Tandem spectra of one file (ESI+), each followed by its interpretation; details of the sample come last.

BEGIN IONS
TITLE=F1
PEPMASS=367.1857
199.026 9
208.097 100 C11H14NO3+
222.040 7 C10H8NO5+
239.080 9
242.081 10
274.051 5
278.167 9
292.097 9
298.078 6
306.017 9
308.179 9
311.234 8
340.224 9
353.104 8
365.157 7
365.193 7
END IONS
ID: Best ion formula, uncertain: C18H27N2O6+. This scan alone may not settle the call. RT = 179 s

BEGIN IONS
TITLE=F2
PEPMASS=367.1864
177.100 5
183.044 8 C12H7O2+
204.966 5
205.142 3
208.097 100 C11H14NO3+
209.100 14
215.092 6 C10H15O5+
217.052 5
219.130 5
221.022 8
227.032 3
239.086 6
244.971 5
250.040 7
261.135 6
262.148 5
264.093 7
275.166 7
279.147 9
310.162 5
313.133 5
327.988 3
339.059 5
339.162 4
END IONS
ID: Best ion formula, uncertain: C18H27N2O6+. This scan alone may not settle the call. RT = 183 s

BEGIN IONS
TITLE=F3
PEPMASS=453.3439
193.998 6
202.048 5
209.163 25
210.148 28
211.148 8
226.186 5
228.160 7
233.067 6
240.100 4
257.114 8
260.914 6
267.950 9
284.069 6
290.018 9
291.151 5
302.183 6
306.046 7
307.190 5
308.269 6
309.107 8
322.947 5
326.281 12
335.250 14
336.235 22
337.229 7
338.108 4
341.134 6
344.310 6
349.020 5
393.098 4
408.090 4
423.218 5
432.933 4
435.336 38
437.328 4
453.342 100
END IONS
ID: The ion is C24H45N4O4+. This scan alone may not settle the call. RT = 198 s

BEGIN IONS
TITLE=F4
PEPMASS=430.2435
172.974 4
181.093 7
182.098 6
190.049 6 C10H8NO3+
192.094 2
216.123 100 C10H18NO4+
217.127 14
217.170 8
237.124 6
238.998 5
242.138 9 C12H20NO4+
243.128 5
250.945 7
252.911 5
257.098 3
263.086 5
267.002 6
268.097 15
273.149 5
275.019 8
279.131 5
288.046 6
293.040 6
326.054 5
328.879 5
329.141 5
339.214 5
341.174 4
389.118 3
397.135 5
399.133 7
421.268 2
END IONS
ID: Tentatively COC(=O)CCC(=O)OCCN1C(C)(C)CC(OC(=O)CCC(=O)OC)CC1(C)C (C21H35NO8, [M+H]+). Class: Carboxylic acids and derivatives. This scan alone may not settle the call. RT = 205 s.
Structure candidates for C21H35NO8 [M+H]+, most likely first: COC(=O)CCC(=O)OCCN1C(C)(C)CC(OC(=O)CCC(=O)OC)CC1(C)C 63%; not listed 37%

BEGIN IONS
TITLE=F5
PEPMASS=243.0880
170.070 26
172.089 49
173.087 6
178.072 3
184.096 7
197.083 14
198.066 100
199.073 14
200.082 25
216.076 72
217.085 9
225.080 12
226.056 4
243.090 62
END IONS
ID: Mass differences fit HCN to 216.076, HNCO to 200.082, CH3NO to 198.066, CH2O2 to 197.083. RT = 209 s

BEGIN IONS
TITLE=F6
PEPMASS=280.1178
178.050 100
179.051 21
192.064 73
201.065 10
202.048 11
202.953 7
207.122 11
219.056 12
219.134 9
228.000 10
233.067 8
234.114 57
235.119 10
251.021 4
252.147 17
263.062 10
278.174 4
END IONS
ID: The ion is C14H18NO5+. This scan alone may not settle the call. RT = 224 s

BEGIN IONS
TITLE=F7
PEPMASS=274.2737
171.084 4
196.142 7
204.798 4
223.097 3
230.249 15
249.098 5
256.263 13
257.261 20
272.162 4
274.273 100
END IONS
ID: Best ion formula, uncertain: C16H36NO2+. RT = 317 s

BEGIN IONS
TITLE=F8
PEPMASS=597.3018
173.021 14 C3H10O6P+
175.150 7
229.089 7
234.205 9
242.280 9
248.802 6
273.183 14
277.081 10
311.072 7
320.828 7
336.863 15
337.273 100 C21H37O3+
339.089 10
350.972 7
380.790 5
389.744 14
406.915 8
409.030 8
411.053 7
434.915 8
451.076 12
471.109 9
474.123 6
480.890 7
482.233 6
484.348 9
512.146 7
521.760 5
526.045 11
535.294 7
539.113 10
539.351 9
541.183 8
548.988 9
555.259 7
568.270 9
END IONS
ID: Tentatively the lipid LPI 18:2 (C27H49O12P, [M+H]+). RT = 365 s

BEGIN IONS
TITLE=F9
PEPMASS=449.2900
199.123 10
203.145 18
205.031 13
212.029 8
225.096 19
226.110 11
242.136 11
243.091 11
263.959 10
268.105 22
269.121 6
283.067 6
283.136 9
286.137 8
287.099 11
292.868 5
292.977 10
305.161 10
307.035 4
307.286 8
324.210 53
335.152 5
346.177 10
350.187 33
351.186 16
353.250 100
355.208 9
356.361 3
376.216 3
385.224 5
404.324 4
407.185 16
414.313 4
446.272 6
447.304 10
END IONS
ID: The ion is C27H37N4O2+. This scan alone may not settle the call. RT = 378 s

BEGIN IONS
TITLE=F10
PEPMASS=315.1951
171.076 3
172.079 3
175.109 3
179.083 3
183.114 3
187.112 100 C13H15O+
188.115 17
189.127 3
191.152 3
199.111 25 C14H15O+
200.117 4
209.130 8
210.135 4
213.127 22 C15H17O+
225.121 4
226.136 3
227.140 10
227.184 6
228.150 2
241.198 3
251.178 3
269.186 12
271.209 5
273.153 6
315.192 10 C20H27O3+ (precursor)
END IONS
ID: C20H27O3+; most likely C20H26O3 as [M+H]+. No structure assigned. This scan alone may not settle the call. RT = 380 s.
Structure candidates for C20H26O3 [M+H]+, most likely first: CC(C)c1ccc2c(c1)C(=O)CC1C(C)(C(=O)O)CCCC21C 36%; 12-Oxograndiflorenic acid, C=C1CC23CCC4C(C)(C(=O)O)CCCC4(C)C2=CC(=O)C1C3 3%; not listed 61%

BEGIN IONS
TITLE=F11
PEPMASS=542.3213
223.973 2
279.076 3
282.141 2
337.274 14 C21H37O3+
338.273 10
439.220 6 C21H37NaO6P+
473.189 2
474.201 4
483.248 100 C23H41NaO7P+ loss of C3H9N
484.250 20
485.256 8
502.326 2
END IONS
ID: C26H50NNaO7P+; most likely C26H50NO7P as [M+Na]+. No structure assigned. Class: Glycerophospholipids. RT = 380 s

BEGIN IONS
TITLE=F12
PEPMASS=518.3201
178.001 2
192.844 2
199.067 3
217.047 3
239.235 2
240.091 2
257.240 2
260.923 3
313.198 3
313.275 20 C19H37O3+
313.318 3
314.278 3
327.009 2
388.017 3
392.151 2
393.232 4
415.215 5
415.240 4
450.215 3
459.247 100 C21H41NaO7P+ loss of C3H9N
460.251 21
461.250 9
462.268 3
467.206 4
478.327 7
479.332 3
502.335 2
518.321 5 C24H50NNaO7P+ (precursor)
END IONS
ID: Tentatively the lipid LPC 16:0 (C24H50NO7P, [M+Na]+). RT = 392 s

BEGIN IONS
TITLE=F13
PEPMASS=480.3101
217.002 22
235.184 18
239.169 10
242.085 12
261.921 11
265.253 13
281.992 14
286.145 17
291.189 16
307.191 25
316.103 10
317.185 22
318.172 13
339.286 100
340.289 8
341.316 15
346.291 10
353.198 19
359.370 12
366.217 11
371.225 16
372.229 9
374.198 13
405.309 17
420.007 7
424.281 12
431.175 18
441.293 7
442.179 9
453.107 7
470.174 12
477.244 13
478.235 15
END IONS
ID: Best ion formula, uncertain: C23H47NO7P+. This scan alone may not settle the call. RT = 394 s

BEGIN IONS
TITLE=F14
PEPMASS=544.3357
194.112 4
212.010 4
246.107 3
258.936 6
288.015 3
300.013 5
316.936 5
317.870 2
321.823 3
339.288 22
340.287 5
359.228 3
365.160 2
372.034 5
375.387 3
378.999 8
391.196 3
393.160 5
397.178 4
411.202 3
424.203 5
441.225 4
445.245 2
456.172 4
465.105 5
467.211 5
475.025 2
485.263 100 C23H43NaO7P+ loss of C3H9N
486.265 24
486.683 4
541.228 4
542.405 4
END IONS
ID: Likely the lipid LPC 18:1 (C26H52NO7P, [M+Na]+). RT = 402 s

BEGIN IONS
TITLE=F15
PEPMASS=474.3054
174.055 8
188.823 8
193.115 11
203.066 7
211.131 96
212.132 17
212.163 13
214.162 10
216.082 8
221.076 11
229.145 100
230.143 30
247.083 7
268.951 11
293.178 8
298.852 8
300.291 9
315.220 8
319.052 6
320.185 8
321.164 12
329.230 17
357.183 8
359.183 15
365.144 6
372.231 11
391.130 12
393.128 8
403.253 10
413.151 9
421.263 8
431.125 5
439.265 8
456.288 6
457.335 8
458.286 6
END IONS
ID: The ion is C24H44NO8+. This scan alone may not settle the call. RT = 408 s

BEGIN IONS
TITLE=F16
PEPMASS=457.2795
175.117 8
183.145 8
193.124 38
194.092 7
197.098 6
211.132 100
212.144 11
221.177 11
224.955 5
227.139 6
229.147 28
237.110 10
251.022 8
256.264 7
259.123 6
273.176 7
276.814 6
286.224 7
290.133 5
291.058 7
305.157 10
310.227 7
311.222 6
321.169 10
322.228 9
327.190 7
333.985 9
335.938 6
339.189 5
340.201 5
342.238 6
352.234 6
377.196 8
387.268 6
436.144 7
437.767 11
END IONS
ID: The ion is C24H41O8+. This scan alone may not settle the call. RT = 408 s

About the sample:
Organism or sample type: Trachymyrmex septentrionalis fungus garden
MS platform: maXis
Extract: dichloromethane/methanol
Method: C18 reversed phase, ESI, maXis Q-TOF
Material: fungus garden
Title: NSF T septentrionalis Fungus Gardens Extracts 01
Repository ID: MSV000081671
